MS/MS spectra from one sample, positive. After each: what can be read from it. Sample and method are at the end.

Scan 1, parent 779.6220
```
779.6249: 100 C42H88N2O8P+ precursor
388.2948: 32
91.9530: 24
387.2929: 15
67.0550: 13 C5H7+
81.0703: 10 C6H9+
95.0860: 9 C7H11+
393.2962: 9
131.0867: 6 C10H11+
79.0545: 6 C6H7+
93.0702: 6 C7H9+
392.2900: 6
221.7980: 6
57.0678: 5
```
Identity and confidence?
Best ion formula, uncertain: C42H88N2O8P+. Another ion of the same compound would help confirm this. Estimated probability 0.65. The spectrum may be mixed. RT 802 s. Collision energy 27.5.

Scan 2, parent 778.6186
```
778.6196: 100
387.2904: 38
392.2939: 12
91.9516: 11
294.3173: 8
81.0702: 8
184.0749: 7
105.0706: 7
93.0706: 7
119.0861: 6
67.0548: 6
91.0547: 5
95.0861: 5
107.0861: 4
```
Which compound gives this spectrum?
Probably PC 35:0, C43H86NO8P, as [M+H]+. The selected precursor is its M+2 isotope peak. Estimated probability 0.73. The spectrum may be mixed. RT 802 s. Collision energy 27.5.

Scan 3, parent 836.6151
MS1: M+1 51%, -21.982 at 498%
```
146.9823: 100 C2H5NaO4P+
653.5497: 56
184.0740: 36
86.0967: 33 C5H12N+
631.5673: 19
777.5432: 12 C43H79NaO8P+ loss of C3H9N
81.0704: 5 C6H9+
836.6135: 4 C46H88NNaO8P+ precursor
91.9519: 4
95.0863: 4
493.2713: 4
109.1019: 3
71.0860: 2
85.1017: 2
```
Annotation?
Best ion formula, uncertain: C46H88NNaO8P+. Estimated probability 0.88. RT 807 s. Collision energy 27.5.

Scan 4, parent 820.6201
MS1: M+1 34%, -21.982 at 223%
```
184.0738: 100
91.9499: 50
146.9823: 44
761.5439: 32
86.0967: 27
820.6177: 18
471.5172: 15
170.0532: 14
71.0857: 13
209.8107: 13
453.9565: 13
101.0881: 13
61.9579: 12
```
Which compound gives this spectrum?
Likely formula C48H86NO7P ([M+H]+, ion C48H87NO7P+). RT 796 s. Collision energy 27.5.

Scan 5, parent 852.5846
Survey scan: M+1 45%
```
184.0741: 100
91.9527: 48
601.5178: 38 C39H69O4+
162.9563: 32 C2H5KO4P+
146.9826: 31
86.0967: 24 C5H12N+
725.5074: 18 C43H75KO4P+
191.2328: 16
```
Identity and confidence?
Probably PC 38:2, C46H88NO8P, as [M+K]+. Another ion of the same compound would help confirm this. Estimated probability 0.78. RT 791 s. Collision energy 27.5.

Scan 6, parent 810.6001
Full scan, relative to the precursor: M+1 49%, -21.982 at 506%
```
146.9823: 100 C2H5NaO4P+
184.0740: 54
627.5339: 40
86.0967: 34 C5H12N+
605.5517: 20
751.5250: 9 C41H77NaO8P+ loss of C3H9N
810.5989: 5 C44H86NNaO8P+ precursor
91.9518: 5
467.2556: 4 C23H41NaO6P+
95.0861: 4
83.0862: 3
57.0705: 3
188.0099: 2
81.0704: 2
```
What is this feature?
Ion formula C44H86NNaO8P+; adduct and structure open. A better scan would help confirm this. Estimated probability 0.93. RT 806 s. Collision energy 27.5.

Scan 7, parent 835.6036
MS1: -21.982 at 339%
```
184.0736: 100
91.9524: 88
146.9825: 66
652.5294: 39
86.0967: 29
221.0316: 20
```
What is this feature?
Best ion formula, uncertain: C48H85NO8P+. The selected precursor is its M+1 isotope peak. RT 807 s. Collision energy 27.5.

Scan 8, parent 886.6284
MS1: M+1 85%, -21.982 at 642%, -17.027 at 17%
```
703.5641: 100
146.9829: 74 C2H5NaO4P+
91.9496: 47
91.9547: 35
471.1913: 25
154.8774: 19
303.6714: 19
101.1033: 18
63.8960: 15
```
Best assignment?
Likely formula C50H90NO8P ([M+Na]+, ion C50H90NNaO8P+). A better scan would help confirm this. Estimated probability 0.85. RT 796 s. Collision energy 27.5.

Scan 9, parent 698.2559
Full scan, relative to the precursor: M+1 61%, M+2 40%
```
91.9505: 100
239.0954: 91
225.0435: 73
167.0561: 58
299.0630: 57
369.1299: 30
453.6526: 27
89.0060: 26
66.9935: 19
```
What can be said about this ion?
Reads as siloxane background ion. Estimated probability 0.95. RT 802 s. Collision energy 27.5.

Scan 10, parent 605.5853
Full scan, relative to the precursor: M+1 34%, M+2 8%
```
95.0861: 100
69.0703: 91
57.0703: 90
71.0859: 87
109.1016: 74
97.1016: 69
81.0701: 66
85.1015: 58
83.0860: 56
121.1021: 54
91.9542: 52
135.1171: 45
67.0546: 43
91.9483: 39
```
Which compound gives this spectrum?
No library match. Tentative formulas, best first: C40H77O3+ (80% of fragment height). The first would be C40H76O3 as [M+H]+. Under C40H77O3+: fragments: 135.1171 C10H15+, 121.1021 C9H13+, 109.1016 C8H13+, 97.1016 C7H13+, 95.0861 C7H11+, 85.1015 C6H13+, 83.0860 C6H11+, 81.0701 C6H9+, 71.0859 C5H11+, 69.0703 C5H9+, 67.0546 C5H7+, 57.0703 C4H9+. RT 804 s. Collision energy 27.5.

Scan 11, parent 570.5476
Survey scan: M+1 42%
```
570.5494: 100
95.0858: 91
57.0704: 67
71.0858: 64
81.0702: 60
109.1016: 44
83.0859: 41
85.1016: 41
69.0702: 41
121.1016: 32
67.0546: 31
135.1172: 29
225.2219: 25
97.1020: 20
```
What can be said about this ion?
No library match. Tentative formulas, best first: C35H72NO4+ (100% of fragment height). Under C35H72NO4+: assigned ions: 225.2219 C15H29O+, 135.1172 C10H15+, 121.1016 C9H13+, 109.1016 C8H13+, 97.1020 C7H13+, 95.0858 C7H11+, 85.1016 C6H13+, 83.0859 C6H11+, 81.0702 C6H9+, 71.0858 C5H11+, 69.0702 C5H9+, 67.0546 C5H7+, 57.0704 C4H9+. RT 798 s. Collision energy 27.5.

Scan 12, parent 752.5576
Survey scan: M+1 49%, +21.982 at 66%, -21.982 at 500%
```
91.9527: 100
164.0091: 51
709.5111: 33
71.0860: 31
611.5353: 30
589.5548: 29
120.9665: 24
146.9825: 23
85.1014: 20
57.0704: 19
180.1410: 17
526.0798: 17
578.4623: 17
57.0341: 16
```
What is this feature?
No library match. Formula: undetermined. By mass alone: 85.1014 C6H13+, 71.0860 C5H11+, 57.0704 C4H9+, 57.0341 C3H5O+. RT 799 s. Collision energy 27.5.

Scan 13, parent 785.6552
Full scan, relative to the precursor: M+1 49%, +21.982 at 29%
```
184.0741: 100 C5H15NO4P+
86.0967: 4 C5H12N+
```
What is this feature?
Probably SM 40:2;O2, C45H89N2O6P, as [M+H]+. Estimated probability 0.86. RT 801 s. Collision energy 27.5.

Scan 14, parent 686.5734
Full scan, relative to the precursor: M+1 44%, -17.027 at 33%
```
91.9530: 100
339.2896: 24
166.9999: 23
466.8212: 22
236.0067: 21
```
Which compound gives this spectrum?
Best ion formula, uncertain: C43H76NO5+. Another ion of the same compound would help confirm this. Some main peaks are unassigned, so the spectrum may be mixed. RT 794 s. Collision energy 27.5.

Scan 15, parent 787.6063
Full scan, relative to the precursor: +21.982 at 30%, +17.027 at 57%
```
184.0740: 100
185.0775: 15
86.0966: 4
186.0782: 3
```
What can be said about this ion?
Ion formula C44H85NO8P+; adduct and structure open. The selected precursor is its M+1 isotope peak. Estimated probability 0.91. RT 793 s. Collision energy 27.5.

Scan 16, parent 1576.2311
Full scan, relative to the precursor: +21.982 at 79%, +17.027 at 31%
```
184.0740: 100 C5H15NO4P+
466.2173: 17
1378.1914: 16
982.1349: 15
939.2417: 14
521.2269: 14
353.9070: 14
858.3859: 14
497.7984: 12
311.8864: 11
245.8765: 11
210.1856: 10 C13H24NO+
149.0427: 10
186.2996: 10
```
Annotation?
Probably PC 36:1, C44H86NO8P, as [2M+H]+. Another ion of the same compound would help confirm this. Estimated probability 0.74. RT 799 s. Collision energy 27.5.

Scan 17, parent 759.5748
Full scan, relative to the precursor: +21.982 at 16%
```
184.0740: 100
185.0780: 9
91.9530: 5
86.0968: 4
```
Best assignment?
Probably PC 34:2, C42H80NO8P, as [M+H]+. The selected precursor is its M+1 isotope peak. Estimated probability 0.82. RT 804 s. Collision energy 27.5.

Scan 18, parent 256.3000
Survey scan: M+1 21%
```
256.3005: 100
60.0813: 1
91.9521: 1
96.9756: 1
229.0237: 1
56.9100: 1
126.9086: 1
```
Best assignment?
Ion formula C17H38N+; adduct and structure open. RT 807 s. Collision energy 27.5.

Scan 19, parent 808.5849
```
184.0740: 100 C5H15NO4P+
146.9823: 94
625.5879: 81
86.0967: 50 C5H12N+
264.2697: 33 C18H34N+
749.5761: 27 C44H80NO6P+•
91.9507: 26
624.5673: 20
603.5353: 15 C39H71O4+
262.2531: 9 C18H32N+
625.4940: 8
795.0205: 8
248.2965: 7
578.3921: 7
```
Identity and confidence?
Likely formula C46H82NO8P ([M+H]+, ion C46H83NO8P+). A better scan would help confirm this. Estimated probability 0.71. The spectrum may be mixed. RT 807 s. Collision energy 27.5.

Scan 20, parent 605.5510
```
91.9505: 100
95.0858: 47 C7H11+
71.0858: 38 C5H11+
83.0859: 37 C6H11+
97.1015: 36 C7H13+
57.0702: 35 C4H9+
109.1018: 35 C8H13+
69.0702: 33 C5H9+
605.5502: 32 C39H73O4+ precursor
81.0702: 31 C6H9+
121.1016: 25 C9H13+
530.5681: 25
374.4348: 24
272.0563: 23
```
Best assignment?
Best ion formula, uncertain: C39H73O4+. A better scan would help confirm this. Estimated probability 0.70. The spectrum may be mixed. RT 796 s. Collision energy 27.5.

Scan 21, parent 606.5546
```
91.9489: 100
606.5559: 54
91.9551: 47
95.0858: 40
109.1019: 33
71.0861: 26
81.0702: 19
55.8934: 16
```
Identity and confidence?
Best ion formula, uncertain: C39H73O4+. The selected precursor is its M+1 isotope peak. The spectrum may be mixed. RT 804 s. Collision energy 27.5.

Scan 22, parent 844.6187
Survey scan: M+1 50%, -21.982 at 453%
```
146.9819: 100 C2H5NaO4P+
661.5565: 92
785.5432: 73 C45H79NaO7P+ loss of C3H9N
86.0969: 72 C5H12N+
71.0858: 58 C5H11+
91.9542: 42
85.1015: 38 C6H13+
91.9483: 37
775.9427: 26
639.5717: 25
638.1609: 21
407.3125: 20 C23H44NaO4+
626.4709: 19 C37H66NNaO3P+
180.8811: 19
```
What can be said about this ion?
Likely formula C48H88NO7P ([M+Na]+, ion C48H88NNaO7P+). Estimated probability 0.78. RT 802 s. Collision energy 27.5.

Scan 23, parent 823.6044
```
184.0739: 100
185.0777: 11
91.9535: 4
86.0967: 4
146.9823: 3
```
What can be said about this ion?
Tentatively the lipid SM 40:2;O2 (C45H89N2O6P, [M+K]+). Another ion of the same compound would help confirm this. Estimated probability 0.63. The spectrum may be mixed. RT 794 s. Collision energy 27.5.

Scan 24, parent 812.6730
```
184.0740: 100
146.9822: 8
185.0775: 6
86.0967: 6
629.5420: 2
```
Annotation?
Probably SM 42:3;O2, C47H91N2O6P, as [M+H]+. The selected precursor is its M+1 isotope peak. Estimated probability 0.84. The spectrum may be mixed. RT 801 s. Collision energy 27.5.

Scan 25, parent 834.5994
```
184.0740: 100 C5H15NO4P+
146.9824: 81
651.5900: 61
86.0968: 46 C5H12N+
651.5141: 29
775.5768: 27
91.9498: 23
779.4816: 12
443.1363: 10
672.7034: 9
245.9675: 9
91.9554: 9
359.2293: 8
```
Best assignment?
Probably PC 40:6, C48H84NO8P, as [M+H]+. Estimated probability 0.78. The spectrum may be mixed. RT 807 s. Collision energy 27.5.

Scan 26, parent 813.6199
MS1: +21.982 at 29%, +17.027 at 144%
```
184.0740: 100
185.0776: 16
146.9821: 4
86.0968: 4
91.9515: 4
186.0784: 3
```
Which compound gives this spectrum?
Probably PC 38:3, C46H86NO8P, as [M+H]+. The selected precursor is its M+1 isotope peak. Estimated probability 0.83. RT 807 s. Collision energy 27.5.

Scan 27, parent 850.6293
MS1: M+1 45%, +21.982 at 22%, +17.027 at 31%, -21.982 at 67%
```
184.0739: 100 C5H15NO4P+
91.9503: 23
146.9825: 12
582.1037: 8
609.9774: 7
86.0968: 6 C5H12N+
707.5460: 6
81.9106: 5
```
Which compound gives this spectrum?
Best ion formula, uncertain: C49H89NO8P+. RT 794 s. Collision energy 27.5.

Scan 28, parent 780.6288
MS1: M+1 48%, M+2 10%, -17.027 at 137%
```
184.0740: 100 C5H15NO4P+
146.9828: 11
91.9487: 7
91.9548: 6
780.6183: 5
86.0966: 5 C5H12N+
597.4890: 3
472.3918: 3
298.1205: 3
95.0862: 3
239.2359: 3
416.6719: 3
567.6735: 3
583.8160: 3
```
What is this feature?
Tentatively the lipid PC O-38:3 (C46H88NO7P, [M+H-H2O]+). Another ion of the same compound would help confirm this. Estimated probability 0.55. RT 807 s. Collision energy 27.5.

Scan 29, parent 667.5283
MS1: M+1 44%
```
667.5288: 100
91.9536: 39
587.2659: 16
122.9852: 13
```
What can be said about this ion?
Best ion formula, uncertain: C41H72NaO5+. Another ion of the same compound would help confirm this. RT 807 s. Collision energy 27.5.

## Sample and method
Acquired on: Thermo Q Exactive Orbitrap
Sample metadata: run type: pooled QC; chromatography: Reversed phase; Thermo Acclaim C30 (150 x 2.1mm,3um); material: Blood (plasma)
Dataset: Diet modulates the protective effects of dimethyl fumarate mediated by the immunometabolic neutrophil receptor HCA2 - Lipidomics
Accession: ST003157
